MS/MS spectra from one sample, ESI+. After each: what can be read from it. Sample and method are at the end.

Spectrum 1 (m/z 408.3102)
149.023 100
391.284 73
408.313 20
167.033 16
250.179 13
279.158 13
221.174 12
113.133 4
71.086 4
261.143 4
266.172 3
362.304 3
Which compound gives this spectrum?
Ion C24H42NO4+, likely [M+NH4]+ of C24H38O4; structure open. Likely class: Benzene and substituted derivatives. Estimated probability 0.87. It comes off at 3.3 min.
Candidates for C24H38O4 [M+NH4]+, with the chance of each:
- Bis(2-ethylhexyl) terephthalate, CCCCC(CC)COC(=O)c1ccc(C(=O)OCC(CC)CCCC)cc1, p=30%
- bis(2-ethylhexyl) benzene-1,3-dicarboxylate, CCCCC(CC)COC(=O)c1cccc(C(=O)OCC(CC)CCCC)c1, p=9%
- dioctyl benzene-1,4-dicarboxylate, CCCCCCCCOC(=O)c1ccc(C(=O)OCCCCCCCC)cc1, p=6%
- bis(6-methylheptyl) benzene-1,3-dicarboxylate, CC(C)CCCCCOC(=O)c1cccc(C(=O)OCCCCCC(C)C)c1, p=4%
- dioctyl benzene-1,3-dicarboxylate, CCCCCCCCOC(=O)c1cccc(C(=O)OCCCCCCCC)c1, p=4%
- not listed, p=47%
Fragment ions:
- 149.023 C8H5O3+
- 167.033 C8H7O4+
- 221.174 C11H25O4+ (C13H17N lost)
- 250.179 C15H24NO2+ (C9H18O2 lost)
- 279.158 C16H23O4+ (C8H19N lost)
- 391.284 C24H39O4+ (NH3 lost)
- 408.313 precursor

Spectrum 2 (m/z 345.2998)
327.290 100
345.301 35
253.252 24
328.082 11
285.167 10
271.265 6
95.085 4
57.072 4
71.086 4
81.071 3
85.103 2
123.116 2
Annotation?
Tentatively the lipid MG 17:0 (C20H40O4, [M+H]+). Estimated probability 0.62. It comes off at 3.1 min.
Fragment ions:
- 71.086 C5H11+
- 95.085 C7H11+
- 253.252 C17H33O+ (C3H8O3 lost)
- 327.290 C20H39O3+ (H2O lost)
- 345.301 precursor

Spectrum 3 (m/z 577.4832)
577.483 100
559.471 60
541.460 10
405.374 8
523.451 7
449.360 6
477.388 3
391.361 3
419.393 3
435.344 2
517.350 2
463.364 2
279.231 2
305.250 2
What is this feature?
Tentative composition C36H65O5+. Estimated probability 0.56. It comes off at 3.2 min.
Fragment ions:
- 405.374 C27H49O2+ (C9H16O3 lost)
- 435.344 C27H47O4+ (C9H18O lost)
- 449.360 C28H49O4+ (C8H16O lost)
- 523.451 C36H59O2+ (3 H2O lost)
- 541.460 C36H61O3+ (2 H2O lost)
- 559.471 C36H63O4+ (H2O lost)
- 577.483 precursor

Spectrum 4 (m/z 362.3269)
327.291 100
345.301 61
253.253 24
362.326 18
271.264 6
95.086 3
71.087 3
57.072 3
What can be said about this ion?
Probably MG 17:0, C20H40O4, as [M+NH4]+. Estimated probability 0.83. It comes off at 3.1 min.
Fragment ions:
- 253.253 C17H33O+ (C3H11NO3 lost)
- 271.264 C17H35O2+ (C3H9NO2 lost)
- 327.291 C20H39O3+ (H2O + NH3 lost)
- 345.301 C20H41O4+ (NH3 lost)
- 362.326 precursor

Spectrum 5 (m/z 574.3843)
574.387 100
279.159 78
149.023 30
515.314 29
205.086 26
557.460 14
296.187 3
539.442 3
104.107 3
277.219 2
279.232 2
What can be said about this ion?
Ion C28H58NNaO7P+, likely [M+Na]+ of C28H58NO7P; structure open. Likely class: Glycerophospholipids. Estimated probability 0.76. It comes off at 3.3 min.
Fragment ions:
- 149.023 C8H5O3+
- 205.086 C12H13O3+
- 279.159 C16H23O4+
- 515.314 C25H49NaO7P+ (C3H9N lost)
- 574.387 precursor

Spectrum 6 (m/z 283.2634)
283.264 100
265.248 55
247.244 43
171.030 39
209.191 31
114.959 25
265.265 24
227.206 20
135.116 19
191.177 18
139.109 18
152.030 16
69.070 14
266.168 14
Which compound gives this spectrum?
Fragments with one fitting formula: 69.070 C5H9+. It comes off at 3.1 min.

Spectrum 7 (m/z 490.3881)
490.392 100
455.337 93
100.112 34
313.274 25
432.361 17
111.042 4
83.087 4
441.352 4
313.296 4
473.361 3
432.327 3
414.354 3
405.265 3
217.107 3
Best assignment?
Ion C30H52NO4+, likely [M+H]+ of C30H51NO4; structure open. It comes off at 3.4 min.

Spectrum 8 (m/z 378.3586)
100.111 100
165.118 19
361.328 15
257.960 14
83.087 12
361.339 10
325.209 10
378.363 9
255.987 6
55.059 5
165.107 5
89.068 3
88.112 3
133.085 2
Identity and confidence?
Fragments with one fitting formula: 100.111 C6H14N+, 83.087 C6H11+. It comes off at 3.4 min.

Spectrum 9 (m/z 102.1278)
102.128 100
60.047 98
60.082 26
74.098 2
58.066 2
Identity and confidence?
Tentative composition C6H16N+. It comes off at 3.3 min.

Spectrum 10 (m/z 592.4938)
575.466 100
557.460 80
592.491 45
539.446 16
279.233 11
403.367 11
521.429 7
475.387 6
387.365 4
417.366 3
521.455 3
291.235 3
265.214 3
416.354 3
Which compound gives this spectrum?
Ion C36H66NO5+, likely [M+NH4]+ of C36H62O5; structure open. Estimated probability 0.89. It comes off at 3.0 min.
Fragment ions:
- 279.233 C18H31O2+
- 539.446 C36H59O3+ (2 H2O + NH3 lost)
- 575.466 C36H63O5+ (NH3 lost)
- 592.491 precursor

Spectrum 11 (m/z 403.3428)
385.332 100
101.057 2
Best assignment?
[M+H]+ of C23H46O5; a weak lead is [3-hydroxy-2,2-bis(hydroxymethyl)propyl] octadecanoate, CCCCCCCCCCCCCCCCCC(=O)OCC(CO)(CO)CO or something close to it. Likely class: Fatty Acyls. Estimated probability 0.51. It comes off at 3.4 min.
Candidates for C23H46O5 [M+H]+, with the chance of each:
- [3-hydroxy-2,2-bis(hydroxymethyl)propyl] octadecanoate, CCCCCCCCCCCCCCCCCC(=O)OCC(CO)(CO)CO, p=22%
- CC(CCC(C(=O)OCC(CO)(CO)CO)C(C)CC(C)(C)C)CC(C)(C)C, p=6%
- not listed, p=72%
Fragment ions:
- 385.332 C23H45O4+ (H2O lost)

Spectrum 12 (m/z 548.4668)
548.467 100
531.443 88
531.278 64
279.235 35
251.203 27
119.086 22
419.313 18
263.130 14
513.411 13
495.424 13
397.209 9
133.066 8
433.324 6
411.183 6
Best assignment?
Fragments with one fitting formula: 119.086 C9H11+. It comes off at 3.4 min.

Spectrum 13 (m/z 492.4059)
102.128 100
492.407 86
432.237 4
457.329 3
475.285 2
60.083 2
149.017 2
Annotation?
Tentative composition C30H54NO4+. This scan alone may not settle the call. Estimated probability 0.72. It comes off at 3.4 min.
Fragment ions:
- 102.128 C6H16N+
- 492.407 precursor

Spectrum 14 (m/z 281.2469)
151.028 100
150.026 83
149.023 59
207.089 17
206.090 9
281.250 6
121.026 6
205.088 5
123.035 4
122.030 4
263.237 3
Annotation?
Tentative composition C18H33O2+. This spectrum alone may not be enough to confirm it. Much of the strong signal is not assigned to this ion. It comes off at 3.2 min.

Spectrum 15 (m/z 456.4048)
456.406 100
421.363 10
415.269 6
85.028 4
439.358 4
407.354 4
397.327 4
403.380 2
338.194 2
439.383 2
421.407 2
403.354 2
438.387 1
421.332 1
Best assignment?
Tentative composition C27H54NO4+. It comes off at 3.2 min.

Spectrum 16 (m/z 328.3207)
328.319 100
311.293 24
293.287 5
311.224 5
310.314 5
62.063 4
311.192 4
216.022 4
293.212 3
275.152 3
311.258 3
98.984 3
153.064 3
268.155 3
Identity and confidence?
Ion formula C20H42NO2+; adduct and structure open. It comes off at 3.3 min.

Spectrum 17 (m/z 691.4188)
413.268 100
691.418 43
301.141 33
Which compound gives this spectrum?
Tentative composition C40H60NaO8+. This scan alone may not settle the call. Estimated probability 0.87. It comes off at 3.4 min.
Fragment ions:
- 301.141 C16H22NaO4+
- 691.418 precursor

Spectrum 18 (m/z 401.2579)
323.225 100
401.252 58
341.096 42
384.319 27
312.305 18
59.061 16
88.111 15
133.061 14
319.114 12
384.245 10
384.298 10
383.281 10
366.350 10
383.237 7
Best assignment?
Fragments with one fitting formula: 88.111 C5H14N+, 59.061 C2H7N2+. It comes off at 3.2 min.

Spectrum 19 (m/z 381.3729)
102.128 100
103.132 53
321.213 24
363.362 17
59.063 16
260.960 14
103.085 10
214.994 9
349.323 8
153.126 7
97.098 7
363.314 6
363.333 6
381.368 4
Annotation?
Losses from the precursor: H2O to 363.362. Fragments with one fitting formula: 102.128 C6H16N+. It comes off at 3.3 min.

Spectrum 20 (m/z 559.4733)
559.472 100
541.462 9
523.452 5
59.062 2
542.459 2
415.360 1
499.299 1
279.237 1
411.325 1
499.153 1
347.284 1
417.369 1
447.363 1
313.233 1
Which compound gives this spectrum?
Tentative composition C36H63O4+. Estimated probability 0.72. It comes off at 3.1 min.
Fragment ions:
- 523.452 C36H59O2+ (2 H2O lost)
- 541.462 C36H61O3+ (H2O lost)
- 559.472 precursor

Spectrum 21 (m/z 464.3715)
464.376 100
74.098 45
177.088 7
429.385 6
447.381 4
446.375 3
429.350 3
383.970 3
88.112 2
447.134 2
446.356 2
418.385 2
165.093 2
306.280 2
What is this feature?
Tentative composition C28H50NO4+. This scan alone may not settle the call. It comes off at 3.5 min.

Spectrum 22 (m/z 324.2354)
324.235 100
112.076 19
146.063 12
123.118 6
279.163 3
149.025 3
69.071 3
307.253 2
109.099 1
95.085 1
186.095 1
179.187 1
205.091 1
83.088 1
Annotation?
Candidate ion formulas, none certain: C19H34NOS+ 0.75. The first would be C19H33NOS as [M+H]+. If C19H34NOS+: fragment formulas: 186.095 C9H16NOS+, 146.063 C6H12NOS+, 112.076 C6H10NO+, 95.085 C7H11+, 69.071 C5H9+. It comes off at 3.4 min.

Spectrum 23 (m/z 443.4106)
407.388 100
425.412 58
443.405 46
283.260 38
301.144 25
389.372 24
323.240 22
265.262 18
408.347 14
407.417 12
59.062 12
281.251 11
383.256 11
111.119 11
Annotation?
Tentative composition C27H55O4+. It comes off at 3.0 min.

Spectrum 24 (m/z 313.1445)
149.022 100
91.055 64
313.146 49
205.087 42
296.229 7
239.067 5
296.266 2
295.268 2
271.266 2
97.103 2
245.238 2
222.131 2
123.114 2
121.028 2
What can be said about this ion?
[M+H]+ of C19H20O4; probably Benzyl butyl phthalate, CCCCOC(=O)c1ccccc1C(=O)OCc1ccccc1 or a near isomer. Likely class: Benzene and substituted derivatives. Estimated probability 0.81. It comes off at 3.2 min.
Candidates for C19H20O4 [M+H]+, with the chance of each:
- Benzyl butyl phthalate, CCCCOC(=O)c1ccccc1C(=O)OCc1ccccc1, p=45%
- not listed, p=55%
Fragment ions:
- 91.055 C7H7+
- 149.022 C8H5O3+ (C11H16O lost)
- 205.087 C12H13O3+ (C7H8O lost)
- 313.146 precursor

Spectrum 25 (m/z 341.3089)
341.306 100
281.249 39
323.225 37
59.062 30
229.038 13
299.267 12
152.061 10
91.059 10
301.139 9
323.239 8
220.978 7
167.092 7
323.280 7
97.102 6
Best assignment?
Not annotated. It comes off at 3.1 min.

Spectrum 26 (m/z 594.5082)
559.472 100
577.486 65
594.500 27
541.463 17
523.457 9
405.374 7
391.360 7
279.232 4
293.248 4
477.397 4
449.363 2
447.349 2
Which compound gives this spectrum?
Ion C36H68NO5+, likely [M+NH4]+ of C36H64O5; structure open. Estimated probability 0.87. It comes off at 3.1 min.
Fragment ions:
- 405.374 C27H49O2+ (C9H19NO3 lost)
- 541.463 C36H61O3+ (2 H2O + NH3 lost)
- 559.472 C36H63O4+ (H2O + NH3 lost)
- 577.486 C36H65O5+ (NH3 lost)

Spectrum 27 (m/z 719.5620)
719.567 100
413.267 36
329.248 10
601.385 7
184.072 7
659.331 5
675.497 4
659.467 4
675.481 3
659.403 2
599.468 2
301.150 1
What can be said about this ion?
Candidate ion formulas, none certain: C47H75O5+ 0.12. It comes off at 3.3 min.

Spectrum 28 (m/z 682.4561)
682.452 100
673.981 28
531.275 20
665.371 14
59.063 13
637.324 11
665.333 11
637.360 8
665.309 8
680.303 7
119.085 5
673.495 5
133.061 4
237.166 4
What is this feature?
Fragments with one fitting formula: 119.085 C9H11+. It comes off at 3.4 min.

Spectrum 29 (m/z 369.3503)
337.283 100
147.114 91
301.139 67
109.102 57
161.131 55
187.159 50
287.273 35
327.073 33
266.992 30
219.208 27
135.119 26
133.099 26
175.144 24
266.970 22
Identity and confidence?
Fragments with one fitting formula: 109.102 C8H13+. It comes off at 3.0 min.

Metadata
Method: reversed-phase LC-MS positive mode QTOF
Run type: pooled QC
Data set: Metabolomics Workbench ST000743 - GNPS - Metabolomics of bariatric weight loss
